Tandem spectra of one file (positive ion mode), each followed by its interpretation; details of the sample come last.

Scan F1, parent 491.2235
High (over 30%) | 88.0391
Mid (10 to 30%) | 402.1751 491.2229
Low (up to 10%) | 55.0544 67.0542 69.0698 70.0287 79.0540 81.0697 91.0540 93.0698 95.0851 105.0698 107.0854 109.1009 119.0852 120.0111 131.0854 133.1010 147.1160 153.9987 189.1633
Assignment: C22H39N2O6S2+; most likely C22H38N2O6S2 as [M+H]+. No structure assigned. Eluted at 323 s.
Assigned peaks: 67.0542 C5H7+; 69.0698 C5H9+; 70.0287 C3H4NO+; 79.0540 C6H7+; 81.0697 C6H9+; 88.0391 C3H6NO2+; 91.0540 C7H7+; 93.0698 C7H9+; 95.0851 C7H11+; 105.0698 C8H9+; 107.0854 C8H11+; 109.1009 C8H13+; 119.0852 C9H11+; 120.0111 C3H6NO2S+; 133.1010 C10H13+; 147.1160 C11H15+; 153.9987 C3H8NO2S2+; 189.1633 C14H21+; 402.1751 C19H32NO4S2+ loss of C3H7NO2; 491.2229 C22H39N2O6S2+ (precursor)

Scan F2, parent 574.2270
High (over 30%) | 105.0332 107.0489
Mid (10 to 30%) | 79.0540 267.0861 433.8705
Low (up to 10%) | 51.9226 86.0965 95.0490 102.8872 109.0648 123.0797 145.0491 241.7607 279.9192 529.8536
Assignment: C29H36NO11+; most likely C29H32O11 as [M+NH4]+. No structure assigned. This scan alone may not settle the call. Eluted at 323 s.
Assigned peaks: 79.0540 C6H7+; 95.0490 C6H7O+; 105.0332 C7H5O+; 107.0489 C7H7O+; 109.0648 C7H9O+; 123.0797 C8H11O+; 145.0491 C6H9O4+; 267.0861 C13H15O6+

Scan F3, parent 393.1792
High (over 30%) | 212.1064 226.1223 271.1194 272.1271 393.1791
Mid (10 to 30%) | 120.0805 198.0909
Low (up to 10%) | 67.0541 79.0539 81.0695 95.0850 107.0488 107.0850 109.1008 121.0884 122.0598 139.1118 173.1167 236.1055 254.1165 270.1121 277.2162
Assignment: Ion formula probably C23H25N2O4+. Another ion of the same compound would help confirm this. Eluted at 326 s.
Assigned peaks: 67.0541 C5H7+; 79.0539 C6H7+; 81.0695 C6H9+; 95.0850 C7H11+; 107.0488 C7H7O+; 107.0850 C8H11+; 109.1008 C8H13+; 120.0805 C8H10N+; 122.0598 C7H8NO+; 139.1118 C9H15O+; 173.1167 C9H17O3+; 198.0909 C13H12NO+; 212.1064 C14H14NO+; 226.1223 C15H16NO+; 236.1055 C16H14NO+; 254.1165 C16H16NO2+; 270.1121 C16H16NO3+; 271.1194 C16H17NO3+•; 272.1271 C16H18NO3+; 393.1791 C23H25N2O4+ (precursor)

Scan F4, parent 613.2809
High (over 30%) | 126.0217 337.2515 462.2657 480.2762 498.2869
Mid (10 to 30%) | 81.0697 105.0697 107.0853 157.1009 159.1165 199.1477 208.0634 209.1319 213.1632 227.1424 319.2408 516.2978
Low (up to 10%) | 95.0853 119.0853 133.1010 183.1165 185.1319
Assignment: Tentatively 3-Sulfocholyltaurine, CC(CCC(=O)NCCS(=O)(=O)O)C1CCC2C3C(O)CC4CC(OS(=O)(=O)O)CCC4(C)C3CC(O)C12C or a related isomer (C26H45NO10S2, [M+NH4]+). Likely class: Steroids and steroid derivatives. Eluted at 327 s.
Structure candidates for C26H45NO10S2 [M+NH4]+, most likely first: 3-Sulfocholyltaurine, CC(CCC(=O)NCCS(=O)(=O)O)C1CCC2C3C(O)CC4CC(OS(=O)(=O)O)CCC4(C)C3CC(O)C12C (0.26); CC(CCC(=O)NCCS(=O)(=O)O)C1CCC2C3C(OS(=O)(=O)O)CC4CC(O)CCC4(C)C3CC(O)C12C (0.16); something else (0.58)
Assigned peaks: 81.0697 C6H9+; 95.0853 C7H11+; 105.0697 C8H9+; 107.0853 C8H11+; 119.0853 C9H11+; 126.0217 C2H8NO3S+; 133.1010 C10H13+; 157.1009 C12H13+; 159.1165 C12H15+; 183.1165 C14H15+; 185.1319 C14H17+; 199.1477 C15H19+; 208.0634 C7H14NO4S+; 213.1632 C16H21+; 227.1424 C16H19O+; 516.2978 C26H46NO7S+ loss of H3NO3S

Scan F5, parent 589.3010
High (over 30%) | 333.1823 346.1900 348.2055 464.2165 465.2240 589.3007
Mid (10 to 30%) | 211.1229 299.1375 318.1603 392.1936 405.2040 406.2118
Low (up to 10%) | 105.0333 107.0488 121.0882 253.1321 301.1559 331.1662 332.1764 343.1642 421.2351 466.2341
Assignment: C33H41N4O6+; most likely C33H40N4O6 as [M+H]+. No structure assigned. Likely class: Tetrapyrroles and derivatives. Eluted at 328 s.
Structure candidates for C33H40N4O6 [M+H]+, most likely first: CC=C1C(=CC2=NC(=Cc3[nH]c(CC4NC(=O)C(CC)=C4C)c(C)c3CCC(=O)O)C(CCC(=O)O)=C2C)NC(=O)C1C (in silico) (0.10); something else (0.90)
Assigned peaks: 105.0333 C7H5O+; 107.0488 C7H7O+; 211.1229 C14H15N2+; 253.1321 C16H17N2O+; 299.1375 C17H19N2O3+; 318.1603 C20H20N3O+; 333.1823 C21H23N3O+•; 343.1642 C19H23N2O4+; 346.1900 C22H24N3O+; 348.2055 C22H26N3O+; 392.1936 C20H28N2O6+•; 406.2118 C24H28N3O3+; 464.2165 C26H30N3O5+; 589.3007 C33H41N4O6+ (precursor)

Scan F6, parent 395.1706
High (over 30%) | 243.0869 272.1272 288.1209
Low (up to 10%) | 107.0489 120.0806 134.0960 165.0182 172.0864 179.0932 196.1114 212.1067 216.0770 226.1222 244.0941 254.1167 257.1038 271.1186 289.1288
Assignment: C21H23N4O4+; most likely C21H22N4O4 as [M+H]+. No structure assigned. Eluted at 329 s.
Structure candidates for C21H22N4O4 [M+H]+, most likely first: COc1cccc(OCc2nc(C(=O)N3CCN(c4ccccn4)CC3)co2)c1 (0.05); COc1ccc(OCCNc2nc(C)cc(Nc3ccc4c(c3)OCO4)n2)cc1 (0.04); COc1ccc(OCc2ccc(-c3nc(C#N)c(N4CCN(C)CC4)o3)o2)cc1 (0.03); something else (0.88)
Assigned peaks: 212.1067 C14H14NO+; 243.0869 C12H11N4O2+; 254.1167 C16H16NO2+; 271.1186 C14H15N4O2+; 272.1272 C16H18NO3+; 288.1209 C14H16N4O3+•; 289.1288 C14H17N4O3+

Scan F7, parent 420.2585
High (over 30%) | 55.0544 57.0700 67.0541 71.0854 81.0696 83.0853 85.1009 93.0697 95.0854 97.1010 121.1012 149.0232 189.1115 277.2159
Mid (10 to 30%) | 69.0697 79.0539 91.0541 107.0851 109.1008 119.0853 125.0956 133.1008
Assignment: C20H38NO8+; most likely C20H34O8 as [M+NH4]+. No structure assigned. Eluted at 331 s.
Structure candidates for C20H34O8 [M+NH4]+, most likely first: 5S-HETE di-endoperoxide, CCCCCC(O)CCC1OOC(C=CC(O)CCCC(=O)O)C2CC1OO2 (0.14); something else (0.86)
Assigned peaks: 55.0544 C4H7+; 57.0700 C4H9+; 67.0541 C5H7+; 69.0697 C5H9+; 71.0854 C5H11+; 79.0539 C6H7+; 81.0696 C6H9+; 83.0853 C6H11+; 85.1009 C6H13+; 91.0541 C7H7+; 93.0697 C7H9+; 95.0854 C7H11+; 97.1010 C7H13+; 107.0851 C8H11+; 109.1008 C8H13+; 119.0853 C9H11+; 121.1012 C9H13+; 125.0956 C8H13O+; 133.1008 C10H13+; 149.0232 C8H5O3+; 189.1115 C9H17O4+; 277.2159 C18H29O2+

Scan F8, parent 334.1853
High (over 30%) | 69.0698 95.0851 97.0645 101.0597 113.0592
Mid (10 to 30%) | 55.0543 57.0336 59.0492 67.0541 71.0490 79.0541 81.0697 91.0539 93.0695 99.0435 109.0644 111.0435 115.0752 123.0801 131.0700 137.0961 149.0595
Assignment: C15H28NO7+; most likely C15H24O7 as [M+NH4]+. No structure assigned. Eluted at 333 s.
Structure candidates for C15H24O7 [M+NH4]+, most likely first: CC1(C)OCC(C2OC(C)(C)OC2C2OC(C)(C)OC2=O)O1 (0.11); something else (0.89)
Assigned peaks: 55.0543 C4H7+; 57.0336 C3H5O+; 59.0492 C3H7O+; 67.0541 C5H7+; 69.0698 C5H9+; 71.0490 C4H7O+; 79.0541 C6H7+; 81.0697 C6H9+; 91.0539 C7H7+; 93.0695 C7H9+; 95.0851 C7H11+; 97.0645 C6H9O+; 99.0435 C5H7O2+; 101.0597 C5H9O2+; 109.0644 C7H9O+; 111.0435 C6H7O2+; 113.0592 C6H9O2+; 115.0752 C6H11O2+; 123.0801 C8H11O+; 131.0700 C6H11O3+; 137.0961 C9H13O+; 149.0595 C9H9O2+

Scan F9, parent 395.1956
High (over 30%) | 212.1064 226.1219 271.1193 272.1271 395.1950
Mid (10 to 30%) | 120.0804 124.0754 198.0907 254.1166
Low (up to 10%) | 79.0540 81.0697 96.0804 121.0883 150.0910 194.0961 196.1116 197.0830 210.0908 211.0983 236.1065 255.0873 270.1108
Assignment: C23H27N2O4+; most likely C23H26N2O4 as [M+H]+. No structure assigned. This scan alone may not settle the call. Eluted at 333 s.
Assigned peaks: 96.0804 C6H10N+; 120.0804 C8H10N+; 124.0754 C7H10NO+; 198.0907 C13H12NO+; 212.1064 C14H14NO+; 226.1219 C15H16NO+; 254.1166 C16H16NO2+; 270.1108 C16H16NO3+; 271.1193 C16H17NO3+•; 272.1271 C16H18NO3+; 395.1950 C23H27N2O4+ (precursor)

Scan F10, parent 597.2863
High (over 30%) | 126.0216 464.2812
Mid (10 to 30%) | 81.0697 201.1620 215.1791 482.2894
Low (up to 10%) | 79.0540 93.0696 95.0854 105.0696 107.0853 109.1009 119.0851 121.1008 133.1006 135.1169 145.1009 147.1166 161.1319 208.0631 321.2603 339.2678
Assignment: [M+NH4]+ of C26H45NO9S2; probably Taurochenodeoxycholic acid 3-sulfate, CC(CCC(=O)NCCS(=O)(=O)O)C1CCC2C3C(O)CC4CC(OS(=O)(=O)O)CCC4(C)C3CCC12C or a near isomer. Likely class: Steroids and steroid derivatives. Eluted at 334 s.
Structure candidates for C26H45NO9S2 [M+NH4]+, most likely first: Taurochenodeoxycholic acid 3-sulfate, CC(CCC(=O)NCCS(=O)(=O)O)C1CCC2C3C(O)CC4CC(OS(=O)(=O)O)CCC4(C)C3CCC12C (0.37); Taurochenodeoxycholic acid 7-sulfate, CC(CCC(=O)NCCS(=O)(=O)O)C1CCC2C3C(OS(=O)(=O)O)CC4CC(O)CCC4(C)C3CCC12C (0.12); taurodeoxycholic acid 3-sulfate, CC(CCC(=O)NCCS(=O)(=O)O)C1CCC2C3CCC4CC(OS(=O)(=O)O)CCC4(C)C3CC(O)C12C (0.09); something else (0.42)
Assigned peaks: 79.0540 C6H7+; 81.0697 C6H9+; 93.0696 C7H9+; 95.0854 C7H11+; 105.0696 C8H9+; 107.0853 C8H11+; 109.1009 C8H13+; 119.0851 C9H11+; 121.1008 C9H13+; 126.0216 C2H8NO3S+; 133.1006 C10H13+; 135.1169 C10H15+; 145.1009 C11H13+; 147.1166 C11H15+; 161.1319 C12H17+; 208.0631 C7H14NO4S+; 215.1791 C16H23+; 321.2603 C21H37S+; 339.2678 C24H35O+

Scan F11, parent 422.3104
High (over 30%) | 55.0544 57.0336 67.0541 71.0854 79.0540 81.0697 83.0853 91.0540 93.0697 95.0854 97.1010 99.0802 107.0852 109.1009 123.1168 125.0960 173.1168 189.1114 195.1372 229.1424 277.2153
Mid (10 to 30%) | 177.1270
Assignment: Likely the lipid MG 18:1;O3 (C21H40O7, [M+NH4]+). Eluted at 335 s.
Assigned peaks: 55.0544 C4H7+; 57.0336 C3H5O+; 67.0541 C5H7+; 71.0854 C5H11+; 79.0540 C6H7+; 81.0697 C6H9+; 83.0853 C6H11+; 91.0540 C7H7+; 93.0697 C7H9+; 95.0854 C7H11+; 97.1010 C7H13+; 99.0802 C6H11O+; 107.0852 C8H11+; 109.1009 C8H13+; 123.1168 C9H15+; 125.0960 C8H13O+; 173.1168 C9H17O3+; 177.1270 C12H17O+; 189.1114 C9H17O4+; 195.1372 C12H19O2+; 229.1424 C12H21O4+; 277.2153 C18H29O2+

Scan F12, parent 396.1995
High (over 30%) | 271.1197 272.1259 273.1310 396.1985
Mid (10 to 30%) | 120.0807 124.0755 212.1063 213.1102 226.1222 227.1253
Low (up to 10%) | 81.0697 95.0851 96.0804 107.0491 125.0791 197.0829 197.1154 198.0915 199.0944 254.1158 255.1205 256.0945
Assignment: Fragments with one fitting formula: 124.0755 C7H10NO+, 120.0807 C8H10N+. Eluted at 337 s.

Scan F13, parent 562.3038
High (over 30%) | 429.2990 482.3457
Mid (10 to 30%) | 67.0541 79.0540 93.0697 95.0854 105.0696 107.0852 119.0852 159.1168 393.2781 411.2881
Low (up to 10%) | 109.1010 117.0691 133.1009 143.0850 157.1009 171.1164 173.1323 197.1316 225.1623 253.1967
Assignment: Ion formula probably C27H48NO9S+. Eluted at 338 s.
Assigned peaks: 67.0541 C5H7+; 79.0540 C6H7+; 93.0697 C7H9+; 95.0854 C7H11+; 105.0696 C8H9+; 107.0852 C8H11+; 109.1010 C8H13+; 117.0691 C9H9+; 119.0852 C9H11+; 133.1009 C10H13+; 143.0850 C11H11+; 157.1009 C12H13+; 159.1168 C12H15+; 171.1164 C13H15+; 173.1323 C13H17+; 197.1316 C15H17+; 225.1623 C17H21+; 253.1967 C16H29S+; 482.3457 C27H48NO6+ loss of SO3

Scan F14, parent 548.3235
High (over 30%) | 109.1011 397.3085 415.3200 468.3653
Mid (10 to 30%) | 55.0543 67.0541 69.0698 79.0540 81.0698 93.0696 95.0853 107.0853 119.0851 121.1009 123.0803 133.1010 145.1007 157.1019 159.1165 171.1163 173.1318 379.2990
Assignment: Composition C27H50NO8S+; not identified further. Likely class: Steroids and steroid derivatives. Eluted at 339 s.
Assigned peaks: 55.0543 C4H7+; 67.0541 C5H7+; 69.0698 C5H9+; 79.0540 C6H7+; 81.0698 C6H9+; 93.0696 C7H9+; 95.0853 C7H11+; 107.0853 C8H11+; 109.1011 C8H13+; 119.0851 C9H11+; 121.1009 C9H13+; 123.0803 C8H11O+; 133.1010 C10H13+; 145.1007 C11H13+; 159.1165 C12H15+; 171.1163 C13H15+; 173.1318 C13H17+; 468.3653 C27H50NO5+ loss of SO3

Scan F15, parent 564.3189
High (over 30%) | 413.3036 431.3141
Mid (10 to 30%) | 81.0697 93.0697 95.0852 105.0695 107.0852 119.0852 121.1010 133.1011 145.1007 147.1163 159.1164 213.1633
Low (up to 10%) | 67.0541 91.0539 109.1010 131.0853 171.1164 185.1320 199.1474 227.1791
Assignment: C27H50NO9S+; most likely C27H46O9S as [M+NH4]+. No structure assigned. Eluted at 343 s.

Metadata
Organism: Mus musculus
MS platform: Q Exactive
Title: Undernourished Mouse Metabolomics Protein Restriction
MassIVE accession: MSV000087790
